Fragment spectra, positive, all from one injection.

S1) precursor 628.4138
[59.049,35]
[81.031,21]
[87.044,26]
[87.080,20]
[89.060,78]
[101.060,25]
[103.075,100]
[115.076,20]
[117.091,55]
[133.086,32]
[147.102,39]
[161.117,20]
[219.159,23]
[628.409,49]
Low-mass fragments fit 147.102 C7H15O3+, 89.060 C4H9O2+, 87.044 C4H7O2+, 59.049 C3H7O+. Commonly read as 89.060 (polyethylene glycol unit), though other structures fit. Ranked ion formulas (unconfirmed): C33H58NO10+ (score 0.16, explains 96%). RT = 2339 s

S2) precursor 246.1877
[70.065,12] <C4H8N+>
[172.112,9] <C12H14N+ (loss of C4H10O)>
[185.120,17] <C13H15N+•>
[186.126,7] <C13H16N+ (loss of C3H8O)>
[188.108,8] <C12H14NO+ (loss of C4H10)>
[200.144,43] <C14H18N+ (loss of C2H6O)>
[201.149,13]
[202.123,47] <C13H16NO+ (loss of C3H8)>
[203.129,10]
[214.159,43] <C15H20N+ (loss of CH4O)>
[216.139,82] <C14H18NO+ (loss of C2H6)>
[218.155,11] <C14H20NO+ (loss of C2H4)>
[244.171,11]
[246.185,100] <precursor>
Ion C16H24NO+, likely [M+H]+ of C16H23NO; structure open. Confidence 0.89. RT = 2326 s

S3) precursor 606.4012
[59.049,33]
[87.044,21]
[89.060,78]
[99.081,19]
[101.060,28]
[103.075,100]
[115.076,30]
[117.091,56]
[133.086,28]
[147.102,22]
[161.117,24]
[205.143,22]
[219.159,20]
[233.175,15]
Low-mass fragments fit 101.060 C5H9O2+, 89.060 C4H9O2+, 87.044 C4H7O2+, 59.049 C3H7O+. Commonly read as 89.060 (polyethylene glycol unit), though other structures fit. Ranked ion formulas (unconfirmed): C34H56NO8+ (score 0.12, explains 89%). RT = 2348 s

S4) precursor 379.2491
[69.069,3] <C5H9+>
[71.085,3] <C5H11+>
[123.116,3] <C9H15+>
[125.095,2] <C8H13O+>
[200.143,4]
[214.157,3]
[215.168,2]
[235.129,2]
[249.146,6] <C13H22NaO3+>
[289.178,5]
[320.252,4]
[361.236,27] <C20H34NaO4+ (loss of H2O)>
[362.238,7]
[379.245,100] <precursor>
Best ion formula, uncertain: C20H36NaO5+. A better scan would help confirm this. Confidence 0.71. RT = 2351 s

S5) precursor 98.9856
[57.935,7]
[59.061,17]
[62.963,19]
[70.067,5]
[72.081,3]
[80.974,66] <H2O3P+ (loss of H2O)>
[81.049,3]
[82.065,6]
[83.025,3]
[90.947,3]
[92.950,2]
[93.056,3]
[94.944,3]
[98.984,100] <precursor>
Best ion formula, uncertain: H4O4P+. Possibly formed in the source. Confidence 0.81. RT = 2322 s

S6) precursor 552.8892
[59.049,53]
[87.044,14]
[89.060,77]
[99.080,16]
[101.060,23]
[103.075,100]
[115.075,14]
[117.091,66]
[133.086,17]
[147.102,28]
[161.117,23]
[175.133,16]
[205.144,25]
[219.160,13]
Low-mass fragments fit 89.060 C4H9O2+, 87.044 C4H7O2+, 59.049 C3H7O+. Commonly read as 89.060 (polyethylene glycol unit), though other structures fit. RT = 2297 s

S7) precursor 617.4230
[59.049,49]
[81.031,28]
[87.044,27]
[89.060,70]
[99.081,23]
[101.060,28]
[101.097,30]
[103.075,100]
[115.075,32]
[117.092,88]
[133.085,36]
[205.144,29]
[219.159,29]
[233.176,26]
Low-mass fragments fit 117.092 C6H13O2+, 101.097 C6H13O+, 89.060 C4H9O2+, 87.044 C4H7O2+, 59.049 C3H7O+. Commonly read as 89.060 (polyethylene glycol unit), though other structures fit. Ranked ion formulas (unconfirmed): C35H57N2O7+ (score 0.18, explains 93%). RT = 2327 s

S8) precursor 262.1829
[106.066,4] <C7H8N+>
[148.112,4] <C10H14N+>
[183.036,9]
[185.050,4]
[189.114,6]
[200.108,8] <C13H14NO+ (loss of C3H10O)>
[201.139,12]
[202.122,7] <C13H16NO+ (loss of C3H8O)>
[214.159,16] <C15H20N+ (loss of CH4O2)>
[230.153,31] <C15H20NO+ (loss of CH4O)>
[231.161,4]
[232.170,57] <C15H22NO+ (loss of CH2O)>
[233.172,10]
[262.181,100] <precursor>
Ion C16H24NO2+, likely [M+H]+ of C16H23NO2; structure open. Confidence 0.85. RT = 2277 s

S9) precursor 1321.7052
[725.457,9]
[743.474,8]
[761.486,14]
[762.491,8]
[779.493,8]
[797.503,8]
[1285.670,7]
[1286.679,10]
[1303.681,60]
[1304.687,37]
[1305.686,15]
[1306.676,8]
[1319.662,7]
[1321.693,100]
Precursor loses H2O to 1303.681, 2 H2O to 1285.670. RT = 2295 s

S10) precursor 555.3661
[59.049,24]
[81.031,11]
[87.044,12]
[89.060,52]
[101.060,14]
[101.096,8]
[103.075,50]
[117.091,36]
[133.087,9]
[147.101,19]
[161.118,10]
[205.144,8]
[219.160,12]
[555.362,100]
Low-mass fragments fit 133.087 C6H13O3+, 89.060 C4H9O2+, 87.044 C4H7O2+, 59.049 C3H7O+. Commonly read as 133.087 (polyethylene glycol unit), 89.060 (polyethylene glycol unit), though other structures fit. RT = 2310 s

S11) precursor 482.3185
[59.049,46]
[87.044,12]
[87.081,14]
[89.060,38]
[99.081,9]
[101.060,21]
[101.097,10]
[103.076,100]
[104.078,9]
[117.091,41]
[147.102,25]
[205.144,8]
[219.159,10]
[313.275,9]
Low-mass fragments fit 89.060 C4H9O2+, 87.081 C5H11O+, 87.044 C4H7O2+, 59.049 C3H7O+. Commonly read as 89.060 (polyethylene glycol unit), though other structures fit. Ranked ion formulas (unconfirmed): C26H44NO7+ (score 0.15, explains 93%). RT = 2272 s

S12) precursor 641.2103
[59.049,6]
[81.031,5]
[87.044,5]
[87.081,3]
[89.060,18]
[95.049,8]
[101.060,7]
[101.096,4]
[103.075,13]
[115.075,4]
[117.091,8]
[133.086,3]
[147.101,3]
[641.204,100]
Low-mass fragments fit 89.060 C4H9O2+, 87.044 C4H7O2+, 59.049 C3H7O+. Commonly read as 89.060 (polyethylene glycol unit), though other structures fit. RT = 2334 s

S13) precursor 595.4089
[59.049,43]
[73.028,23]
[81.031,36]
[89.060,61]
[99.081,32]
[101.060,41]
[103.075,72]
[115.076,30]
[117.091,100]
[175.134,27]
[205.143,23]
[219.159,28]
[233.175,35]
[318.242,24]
Low-mass fragments fit 89.060 C4H9O2+, 73.028 C3H5O2+, 59.049 C3H7O+. Commonly read as 89.060 (polyethylene glycol unit), though other structures fit. RT = 2356 s

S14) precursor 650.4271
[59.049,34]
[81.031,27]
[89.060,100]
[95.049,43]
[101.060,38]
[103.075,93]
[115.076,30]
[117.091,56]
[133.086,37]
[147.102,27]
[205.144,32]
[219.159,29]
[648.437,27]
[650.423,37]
Low-mass fragments fit 115.076 C6H11O2+, 89.060 C4H9O2+, 59.049 C3H7O+. Commonly read as 89.060 (polyethylene glycol unit), though other structures fit. RT = 2308 s

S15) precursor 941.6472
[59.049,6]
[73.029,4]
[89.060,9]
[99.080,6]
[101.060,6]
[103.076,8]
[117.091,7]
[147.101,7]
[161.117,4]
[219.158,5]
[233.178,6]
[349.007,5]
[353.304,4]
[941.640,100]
Low-mass fragments fit 89.060 C4H9O2+, 73.029 C3H5O2+, 59.049 C3H7O+. Commonly read as 89.060 (polyethylene glycol unit), though other structures fit. RT = 2274 s

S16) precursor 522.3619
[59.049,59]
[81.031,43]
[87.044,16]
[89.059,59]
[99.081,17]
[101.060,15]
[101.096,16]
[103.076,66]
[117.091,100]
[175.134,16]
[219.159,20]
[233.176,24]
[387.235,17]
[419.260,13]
Low-mass fragments fit 89.059 C4H9O2+, 87.044 C4H7O2+, 59.049 C3H7O+. Commonly read as 89.059 (polyethylene glycol unit), though other structures fit. RT = 2339 s

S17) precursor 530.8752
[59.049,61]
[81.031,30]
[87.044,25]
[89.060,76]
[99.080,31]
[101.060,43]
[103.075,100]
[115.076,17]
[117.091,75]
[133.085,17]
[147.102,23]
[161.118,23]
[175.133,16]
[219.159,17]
Low-mass fragments fit 89.060 C4H9O2+, 87.044 C4H7O2+, 59.049 C3H7O+. Commonly read as 89.060 (polyethylene glycol unit), though other structures fit. RT = 2348 s

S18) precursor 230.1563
[69.070,10] <C5H9+>
[71.085,8] <C5H11+>
[81.071,10] <C6H9+>
[109.101,7] <C8H13+>
[118.065,14] <C8H8N+>
[146.097,9] <C10H12N+ (loss of C5H8O)>
[186.092,39] <C12H12NO+ (loss of C3H8)>
[200.108,48] <C13H14NO+ (loss of C2H6)>
[200.146,9]
[201.112,19]
[202.159,16] <C14H20N+ (loss of CO)>
[203.167,8]
[214.158,14]
[230.154,100] <precursor>
Ion C15H20NO+, likely [M+H]+ of C15H19NO; structure open. Confidence 0.73. RT = 2279 s.
Possible structures for C15H19NO [M+H]+ (probability): Leiokinine B, CCC(CC)c1cc(=O)c2ccccc2n1C 14%; [4-(4-methyl-5-propyl-3H-pyrrol-2-yl)phenyl]methanol, CCCC1=C(C)CC(c2ccc(CO)cc2)=N1 6%; none of these 80%

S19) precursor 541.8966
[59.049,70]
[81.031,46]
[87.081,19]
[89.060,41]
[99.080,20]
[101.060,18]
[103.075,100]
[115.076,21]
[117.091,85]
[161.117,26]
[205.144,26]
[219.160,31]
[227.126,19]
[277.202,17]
Low-mass fragments fit 89.060 C4H9O2+, 59.049 C3H7O+. Commonly read as 89.060 (polyethylene glycol unit), though other structures fit. RT = 2314 s

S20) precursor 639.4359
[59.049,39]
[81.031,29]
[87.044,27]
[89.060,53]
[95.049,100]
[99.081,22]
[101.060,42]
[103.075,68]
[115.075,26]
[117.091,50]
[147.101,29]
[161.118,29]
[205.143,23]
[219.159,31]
Low-mass fragments fit 89.060 C4H9O2+, 87.044 C4H7O2+, 59.049 C3H7O+. Commonly read as 89.060 (polyethylene glycol unit), though other structures fit. RT = 2303 s

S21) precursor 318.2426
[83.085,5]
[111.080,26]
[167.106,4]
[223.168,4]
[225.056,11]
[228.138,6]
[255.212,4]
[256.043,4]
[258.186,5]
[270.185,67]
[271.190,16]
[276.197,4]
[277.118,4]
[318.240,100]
Best ion formula, uncertain: C18H33NNaO2+. This ion alone may not settle the call. RT = 2353 s

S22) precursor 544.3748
[59.049,46] <C3H7O+>
[81.031,48]
[89.060,50] <C4H9O2+>
[101.060,23] <C5H9O2+>
[101.097,18] <C6H13O+>
[103.076,94] <C5H11O2+>
[115.076,25] <C6H11O2+>
[117.091,100] <C6H13O2+>
[133.087,20] <C6H13O3+>
[161.118,18] <C8H17O3+>
[175.133,17] <C9H19O3+>
[205.144,31] <C10H21O4+>
[219.159,35] <C11H23O4+>
[233.175,29] <C12H25O4+>
Best ion formula, uncertain: C25H54NO11+. The call may need more than this one scan. Confidence 0.55. RT = 2309 s

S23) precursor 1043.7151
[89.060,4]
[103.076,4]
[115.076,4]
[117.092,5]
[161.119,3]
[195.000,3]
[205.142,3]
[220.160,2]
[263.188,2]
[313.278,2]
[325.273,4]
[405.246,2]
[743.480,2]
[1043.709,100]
Low-mass fragments fit 117.092 C6H13O2+, 103.076 C5H11O2+, 89.060 C4H9O2+. Commonly read as 89.060 (polyethylene glycol unit), though other structures fit. RT = 2349 s

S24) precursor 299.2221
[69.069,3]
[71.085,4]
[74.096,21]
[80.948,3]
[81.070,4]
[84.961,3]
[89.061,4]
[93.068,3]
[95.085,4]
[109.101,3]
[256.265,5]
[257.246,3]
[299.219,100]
Low-mass fragments fit 109.101 C8H13+, 95.085 C7H11+, 89.061 C4H9O2+, 81.070 C6H9+, 74.096 C4H12N+, 71.085 C5H11+, 69.069 C5H9+. Commonly read as 89.061 (polyethylene glycol unit), though other structures fit. RT = 2316 s

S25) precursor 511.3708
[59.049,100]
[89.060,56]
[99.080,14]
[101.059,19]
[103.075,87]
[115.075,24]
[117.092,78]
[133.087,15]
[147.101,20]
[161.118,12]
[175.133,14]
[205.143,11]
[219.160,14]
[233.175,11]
Low-mass fragments fit 161.118 C8H17O3+, 117.092 C6H13O2+, 89.060 C4H9O2+, 59.049 C3H7O+. Commonly read as 89.060 (polyethylene glycol unit), though other structures fit. Ranked ion formulas (unconfirmed): C29H51O7+ (score 0.21, explains 94%). RT = 2343 s

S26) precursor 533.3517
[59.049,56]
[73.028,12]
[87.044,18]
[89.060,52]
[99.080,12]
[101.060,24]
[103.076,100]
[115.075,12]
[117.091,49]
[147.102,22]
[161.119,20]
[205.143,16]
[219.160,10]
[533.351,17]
Low-mass fragments fit 89.060 C4H9O2+, 87.044 C4H7O2+, 73.028 C3H5O2+, 59.049 C3H7O+. Commonly read as 89.060 (polyethylene glycol unit), though other structures fit. RT = 2331 s

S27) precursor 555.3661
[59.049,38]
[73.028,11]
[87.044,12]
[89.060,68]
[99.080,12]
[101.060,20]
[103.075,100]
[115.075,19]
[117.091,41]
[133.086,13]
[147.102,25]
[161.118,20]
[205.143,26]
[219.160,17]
Low-mass fragments fit 161.118 C8H17O3+, 89.060 C4H9O2+, 87.044 C4H7O2+, 73.028 C3H5O2+, 59.049 C3H7O+. Commonly read as 89.060 (polyethylene glycol unit), though other structures fit. RT = 2285 s

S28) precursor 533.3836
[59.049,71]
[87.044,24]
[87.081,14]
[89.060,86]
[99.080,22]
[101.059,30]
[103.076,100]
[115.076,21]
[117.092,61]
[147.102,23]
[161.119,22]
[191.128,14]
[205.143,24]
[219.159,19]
Low-mass fragments fit 117.092 C6H13O2+, 115.076 C6H11O2+, 89.060 C4H9O2+, 87.081 C5H11O+, 87.044 C4H7O2+, 59.049 C3H7O+. Commonly read as 89.060 (polyethylene glycol unit), though other structures fit. Ranked ion formulas (unconfirmed): C27H53N2O8+ (score 0.21, explains 100%). RT = 2297 s

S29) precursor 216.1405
[67.055,9] <C5H7+>
[74.931,10]
[84.009,11]
[102.020,15]
[133.931,7]
[134.061,94] <C8H8NO+ (loss of C6H10)>
[135.926,7]
[146.096,13] <C10H12N+ (loss of C4H6O)>
[174.091,97] <C11H12NO+ (loss of C3H6)>
[175.094,9]
[184.113,7] <C13H14N+ (loss of CH4O)>
[187.124,29]
[214.158,15]
[216.139,100] <precursor>
Ion C14H18NO+, likely [M+H]+ of C14H17NO; structure open. Confidence 0.79. RT = 2273 s

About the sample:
Sample origin: Nocardia
MS platform: maXis
Study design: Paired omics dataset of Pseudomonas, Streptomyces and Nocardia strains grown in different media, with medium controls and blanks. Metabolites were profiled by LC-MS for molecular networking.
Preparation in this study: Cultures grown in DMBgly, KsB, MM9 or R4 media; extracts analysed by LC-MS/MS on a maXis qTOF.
Medium: MM9
Strain: IFM0406
Data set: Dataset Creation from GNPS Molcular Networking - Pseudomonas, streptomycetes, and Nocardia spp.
